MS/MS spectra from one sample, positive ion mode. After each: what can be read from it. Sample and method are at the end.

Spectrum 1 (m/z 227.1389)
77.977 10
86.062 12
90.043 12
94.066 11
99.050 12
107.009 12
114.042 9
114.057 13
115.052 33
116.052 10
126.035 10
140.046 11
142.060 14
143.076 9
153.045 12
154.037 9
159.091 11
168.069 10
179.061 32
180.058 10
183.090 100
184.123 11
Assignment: By mass alone: 94.066 C6H8N+. Observed at 178 s.

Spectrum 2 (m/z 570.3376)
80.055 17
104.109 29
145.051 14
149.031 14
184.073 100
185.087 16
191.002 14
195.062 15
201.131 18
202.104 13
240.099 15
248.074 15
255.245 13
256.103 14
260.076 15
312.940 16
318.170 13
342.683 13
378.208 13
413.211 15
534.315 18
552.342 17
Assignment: Neutral losses: 2 H2O to 534.315. Observed at 256 s.

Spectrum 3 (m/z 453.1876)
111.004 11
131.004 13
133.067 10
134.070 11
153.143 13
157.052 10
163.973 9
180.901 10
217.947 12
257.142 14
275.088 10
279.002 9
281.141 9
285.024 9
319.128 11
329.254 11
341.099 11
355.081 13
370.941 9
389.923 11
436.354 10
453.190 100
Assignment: Tentative composition C24H30NaO7+. This scan alone may not settle the call. Observed at 347 s.

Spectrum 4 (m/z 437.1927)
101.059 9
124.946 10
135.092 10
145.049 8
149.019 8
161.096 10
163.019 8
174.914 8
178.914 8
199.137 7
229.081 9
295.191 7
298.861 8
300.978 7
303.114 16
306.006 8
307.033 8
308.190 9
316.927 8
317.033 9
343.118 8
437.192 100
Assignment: Tentative composition C24H30NaO6+. This scan alone may not settle the call. Observed at 363 s.

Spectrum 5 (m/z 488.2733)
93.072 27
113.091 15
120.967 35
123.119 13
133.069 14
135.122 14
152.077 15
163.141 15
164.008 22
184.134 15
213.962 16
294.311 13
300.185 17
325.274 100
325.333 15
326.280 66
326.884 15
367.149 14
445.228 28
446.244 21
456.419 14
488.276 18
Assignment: Tentative composition C22H44NNaO7P+. This scan alone may not settle the call. Observed at 388 s.

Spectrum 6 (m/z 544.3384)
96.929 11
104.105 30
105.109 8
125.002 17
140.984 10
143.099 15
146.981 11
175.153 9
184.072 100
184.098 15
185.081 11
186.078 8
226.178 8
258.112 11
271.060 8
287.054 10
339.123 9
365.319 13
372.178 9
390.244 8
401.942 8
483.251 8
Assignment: A weak lead: LPC 20:4, C28H50NO7P, [M+H]+. Observed at 393 s.
Peak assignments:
- 184.072: C5H15NO4P+
- 184.098: C9H14NO3+
- 185.081: C9H13O4+

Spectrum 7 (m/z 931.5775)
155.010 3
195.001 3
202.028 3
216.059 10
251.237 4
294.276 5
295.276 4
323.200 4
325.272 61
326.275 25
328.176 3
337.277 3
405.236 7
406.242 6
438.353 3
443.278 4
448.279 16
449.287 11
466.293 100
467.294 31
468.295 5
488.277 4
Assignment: Tentative composition C44H89N2O14P2+. Class: Glycerophospholipids. Observed at 394 s.
Peak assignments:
- 251.237: C17H31O+
- 295.276: C18H35N2O+
- 325.272: C20H37O3+

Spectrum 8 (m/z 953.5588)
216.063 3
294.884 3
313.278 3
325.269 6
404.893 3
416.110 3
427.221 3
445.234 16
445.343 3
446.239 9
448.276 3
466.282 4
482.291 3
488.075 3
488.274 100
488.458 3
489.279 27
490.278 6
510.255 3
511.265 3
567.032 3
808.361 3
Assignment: Probably LPE 17:1, C22H44NO7P, as [2M+Na]+. Another ion of the same compound would help confirm this. Observed at 394 s.
Peak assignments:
- 325.269: C18H38NaO3+

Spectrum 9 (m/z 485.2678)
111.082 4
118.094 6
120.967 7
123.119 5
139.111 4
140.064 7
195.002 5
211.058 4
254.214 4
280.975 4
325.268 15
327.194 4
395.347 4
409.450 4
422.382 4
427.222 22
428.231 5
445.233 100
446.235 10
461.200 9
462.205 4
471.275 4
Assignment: Formula candidates: C25H42O7P+ (score 0.29, explains 51%). Observed at 397 s.

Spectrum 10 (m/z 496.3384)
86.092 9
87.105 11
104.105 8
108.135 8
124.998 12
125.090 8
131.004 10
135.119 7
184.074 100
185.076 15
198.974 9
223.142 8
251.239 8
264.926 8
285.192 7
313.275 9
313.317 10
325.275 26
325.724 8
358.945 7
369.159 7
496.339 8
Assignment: Tentative composition C24H51NO7P+. Observed at 398 s.
Peak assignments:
- 184.074: C5H15NO4P+
- 251.239: C17H31O+
- 313.275: C19H37O3+ loss of C5H14NO4P
- 325.275: C20H37O3+ loss of C4H14NO4P
- 496.339: C24H51NO7P+ precursor

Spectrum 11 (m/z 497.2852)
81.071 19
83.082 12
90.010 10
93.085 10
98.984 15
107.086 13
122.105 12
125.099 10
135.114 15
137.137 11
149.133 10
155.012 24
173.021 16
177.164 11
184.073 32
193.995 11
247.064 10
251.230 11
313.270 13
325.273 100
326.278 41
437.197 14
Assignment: By mass alone: 149.133 C11H17+, 107.086 C8H11+, 81.071 C6H9+. Observed at 402 s.

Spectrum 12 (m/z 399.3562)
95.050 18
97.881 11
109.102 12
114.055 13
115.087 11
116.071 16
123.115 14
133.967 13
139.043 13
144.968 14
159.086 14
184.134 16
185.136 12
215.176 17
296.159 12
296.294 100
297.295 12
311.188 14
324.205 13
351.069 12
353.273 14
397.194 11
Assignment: Composition C23H47N2O3+; not identified further. This scan alone may not settle the call. Observed at 403 s.

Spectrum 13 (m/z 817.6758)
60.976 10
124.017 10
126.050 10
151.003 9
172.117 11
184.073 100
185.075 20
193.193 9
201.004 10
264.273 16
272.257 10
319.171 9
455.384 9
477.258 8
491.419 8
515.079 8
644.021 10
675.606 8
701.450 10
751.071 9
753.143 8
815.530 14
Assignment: A weak lead: PC O-38:2, C46H90NO7P, [M+NH4]+. Observed at 437 s.
Peak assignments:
- 124.017: C2H7NO3P+
- 184.073: C5H15NO4P+
- 272.257: C16H34NO2+
- 455.384: C26H51N2O4+
- 675.606: C40H84O5P+ loss of C6H10N2O2

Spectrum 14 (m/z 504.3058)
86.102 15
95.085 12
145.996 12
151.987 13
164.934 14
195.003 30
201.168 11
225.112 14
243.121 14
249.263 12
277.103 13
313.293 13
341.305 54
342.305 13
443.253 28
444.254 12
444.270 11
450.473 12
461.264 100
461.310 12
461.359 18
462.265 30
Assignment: A weak lead: LPE 18:0, C23H48NO7P, [M+Na]+. Observed at 439 s.

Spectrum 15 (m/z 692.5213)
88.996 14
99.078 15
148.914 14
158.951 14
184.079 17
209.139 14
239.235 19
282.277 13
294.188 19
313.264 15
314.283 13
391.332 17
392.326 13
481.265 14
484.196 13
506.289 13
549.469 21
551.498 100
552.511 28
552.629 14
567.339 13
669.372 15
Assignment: Tentative composition C37H75NO8P+. Observed at 451 s.

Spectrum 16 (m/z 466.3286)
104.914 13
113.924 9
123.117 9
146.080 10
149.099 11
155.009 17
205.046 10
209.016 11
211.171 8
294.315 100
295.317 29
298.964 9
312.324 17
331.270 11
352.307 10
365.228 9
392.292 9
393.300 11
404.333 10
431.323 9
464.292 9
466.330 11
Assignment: Probably LPE O-18:1, C23H48NO6P, as [M+H]+. Observed at 456 s.
Peak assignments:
- 123.117: C9H15+
- 146.080: C6H12NO3+
- 155.009: C3H8O5P+
- 294.315: C20H40N+ loss of C3H9O6P
- 312.324: C20H42NO+ loss of C3H7O5P
- 392.292: C20H43NO4P+ loss of C3H6O2
- 466.330: C23H49NO6P+ precursor

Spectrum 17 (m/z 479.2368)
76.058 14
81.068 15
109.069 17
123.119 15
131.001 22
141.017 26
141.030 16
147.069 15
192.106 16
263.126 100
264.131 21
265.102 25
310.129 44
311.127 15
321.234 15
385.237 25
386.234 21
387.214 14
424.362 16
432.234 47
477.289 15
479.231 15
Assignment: Composition C22H36N2NaO8+; not identified further. This scan alone may not settle the call. Observed at 462 s.

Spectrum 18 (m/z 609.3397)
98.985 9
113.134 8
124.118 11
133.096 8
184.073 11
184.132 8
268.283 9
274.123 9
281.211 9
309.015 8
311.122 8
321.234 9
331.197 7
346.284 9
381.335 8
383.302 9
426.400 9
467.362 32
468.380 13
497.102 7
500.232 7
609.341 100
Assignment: By mass alone: 133.096 C5H13N2O2+, 113.134 C8H17+. Observed at 469 s.

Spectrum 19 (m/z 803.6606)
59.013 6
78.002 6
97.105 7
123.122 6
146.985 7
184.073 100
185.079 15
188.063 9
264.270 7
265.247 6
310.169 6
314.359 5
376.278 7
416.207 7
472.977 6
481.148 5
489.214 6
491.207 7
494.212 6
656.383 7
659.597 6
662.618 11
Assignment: A weak lead: SM 40:0;O4, C45H93N2O8P, [M+H-H2O]+. Observed at 474 s.
Peak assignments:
- 59.013: C2H3O2+
- 146.985: C4H4O4P+
- 184.073: C5H15NO4P+
- 264.270: C18H34N+
- 662.618: C39H85NO4P+ loss of C6H7NO3

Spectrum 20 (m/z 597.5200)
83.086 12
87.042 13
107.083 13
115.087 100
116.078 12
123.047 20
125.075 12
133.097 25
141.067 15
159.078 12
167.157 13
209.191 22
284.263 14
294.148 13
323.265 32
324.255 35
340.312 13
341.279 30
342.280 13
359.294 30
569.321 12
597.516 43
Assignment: Tentative composition C35H69N2O5+. Observed at 479 s.

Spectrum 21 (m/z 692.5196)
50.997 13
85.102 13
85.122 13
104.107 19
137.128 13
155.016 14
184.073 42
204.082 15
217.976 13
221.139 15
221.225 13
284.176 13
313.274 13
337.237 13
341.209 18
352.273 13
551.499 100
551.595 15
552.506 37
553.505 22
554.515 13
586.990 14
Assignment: Tentative composition C37H75NO8P+. Class: Glycerophospholipids. Observed at 484 s.
Peak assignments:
- 85.102: C6H13+
- 104.107: C5H14NO+
- 184.073: C5H15NO4P+
- 204.082: C15H10N+
- 221.225: C16H29+
- 313.274: C19H37O3+
- 337.237: C20H33O4+
- 554.515: C34H68NO4+ loss of C3H7O4P

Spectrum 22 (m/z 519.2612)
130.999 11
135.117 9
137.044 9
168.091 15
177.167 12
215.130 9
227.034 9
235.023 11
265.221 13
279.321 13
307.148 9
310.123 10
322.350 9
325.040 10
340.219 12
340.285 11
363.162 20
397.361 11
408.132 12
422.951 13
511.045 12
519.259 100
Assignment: By mass alone: 135.117 C10H15+. Observed at 491 s.

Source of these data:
Source given for the study: Homo sapiens
Instrument: maXis
Preparation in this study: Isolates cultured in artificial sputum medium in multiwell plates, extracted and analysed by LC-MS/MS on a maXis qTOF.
Material: culture
Medium: artificial sputum medium
Dataset: CF Strains ASM Media
Tags: Cystic Fibrosis, isolates, pathogen
MassIVE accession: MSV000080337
